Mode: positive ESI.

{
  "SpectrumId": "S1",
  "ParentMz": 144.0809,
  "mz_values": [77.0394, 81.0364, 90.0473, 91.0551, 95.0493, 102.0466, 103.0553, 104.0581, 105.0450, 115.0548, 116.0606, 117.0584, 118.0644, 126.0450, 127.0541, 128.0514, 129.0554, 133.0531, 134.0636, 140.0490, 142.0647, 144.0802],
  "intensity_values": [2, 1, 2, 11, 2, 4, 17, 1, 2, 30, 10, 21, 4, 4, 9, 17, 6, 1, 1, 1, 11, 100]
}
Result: Composition C10H10N+; not identified further. Retention 1.5 min.

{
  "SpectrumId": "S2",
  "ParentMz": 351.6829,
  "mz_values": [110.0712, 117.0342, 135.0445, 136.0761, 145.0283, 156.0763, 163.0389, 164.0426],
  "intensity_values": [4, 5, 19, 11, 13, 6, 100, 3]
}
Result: Small ions: 136.0761 C8H10NO+. Retention 2.3 min.

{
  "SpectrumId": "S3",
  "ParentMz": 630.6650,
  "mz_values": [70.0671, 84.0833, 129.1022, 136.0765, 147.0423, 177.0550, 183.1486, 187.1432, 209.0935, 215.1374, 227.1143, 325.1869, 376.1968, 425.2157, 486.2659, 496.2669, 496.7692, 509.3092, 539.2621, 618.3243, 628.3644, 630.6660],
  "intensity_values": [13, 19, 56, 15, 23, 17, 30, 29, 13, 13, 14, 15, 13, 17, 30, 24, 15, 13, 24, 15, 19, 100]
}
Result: Small ions: 136.0765 C8H10NO+. Possible markers: 136.0765 (tyrosine immonium). Retention 2.9 min.

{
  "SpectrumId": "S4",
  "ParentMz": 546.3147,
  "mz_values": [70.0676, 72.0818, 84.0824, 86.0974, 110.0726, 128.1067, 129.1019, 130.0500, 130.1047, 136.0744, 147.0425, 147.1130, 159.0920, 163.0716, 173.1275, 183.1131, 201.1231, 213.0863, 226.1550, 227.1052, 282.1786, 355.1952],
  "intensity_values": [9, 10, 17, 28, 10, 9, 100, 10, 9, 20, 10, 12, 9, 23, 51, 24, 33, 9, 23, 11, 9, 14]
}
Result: Small ions: 159.0920 C10H11N2+, 147.1130 C6H15N2O2+, 130.0500 C5H8NO3+. Retention 3.0 min.

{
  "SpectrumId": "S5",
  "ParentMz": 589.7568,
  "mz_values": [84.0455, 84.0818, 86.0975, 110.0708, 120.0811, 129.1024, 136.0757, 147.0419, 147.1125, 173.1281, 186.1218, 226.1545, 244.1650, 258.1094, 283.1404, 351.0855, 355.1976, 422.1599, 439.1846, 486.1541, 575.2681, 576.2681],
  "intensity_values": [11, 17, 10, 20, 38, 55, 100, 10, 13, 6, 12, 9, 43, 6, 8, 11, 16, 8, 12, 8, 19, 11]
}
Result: Small ions: 147.1125 C6H15N2O2+, 110.0708 C5H8N3+. Possible markers: 110.0708 (histidine immonium). Retention 3.0 min.

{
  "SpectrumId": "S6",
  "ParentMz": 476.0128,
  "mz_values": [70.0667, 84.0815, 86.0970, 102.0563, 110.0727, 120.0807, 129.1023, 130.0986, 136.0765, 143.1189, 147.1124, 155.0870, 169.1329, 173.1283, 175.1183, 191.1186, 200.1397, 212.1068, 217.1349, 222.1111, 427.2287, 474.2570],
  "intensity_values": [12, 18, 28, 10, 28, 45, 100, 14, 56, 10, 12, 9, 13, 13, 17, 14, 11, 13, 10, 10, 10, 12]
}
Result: Small ions: 147.1124 C6H15N2O2+, 136.0765 C8H10NO+, 86.0970 C5H12N+, 84.0815 C5H10N+. Possible markers: 136.0765 (tyrosine immonium), 86.0970 (leucine or isoleucine immonium), 84.0815 (lysine or pipecolate immonium). Candidate ion formulas, none certain: C11H17ClN5O10P2+ 0.10. Retention 3.1 min.

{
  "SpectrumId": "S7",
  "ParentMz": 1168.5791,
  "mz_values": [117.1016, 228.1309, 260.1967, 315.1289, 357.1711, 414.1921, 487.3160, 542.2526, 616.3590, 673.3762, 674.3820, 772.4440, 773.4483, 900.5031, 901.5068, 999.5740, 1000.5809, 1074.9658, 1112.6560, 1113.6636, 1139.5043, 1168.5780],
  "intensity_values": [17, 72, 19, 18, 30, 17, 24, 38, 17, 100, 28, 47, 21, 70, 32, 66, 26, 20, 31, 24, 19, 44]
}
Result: Small ions: 117.1016 C5H13N2O+. Retention 4.6 min.

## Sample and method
Organism or sample type: Solanum tuberosum
Acquired on: maXis
Preparation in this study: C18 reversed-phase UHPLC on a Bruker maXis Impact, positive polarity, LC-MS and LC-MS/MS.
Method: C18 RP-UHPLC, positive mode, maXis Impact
Title: Food potato 2018
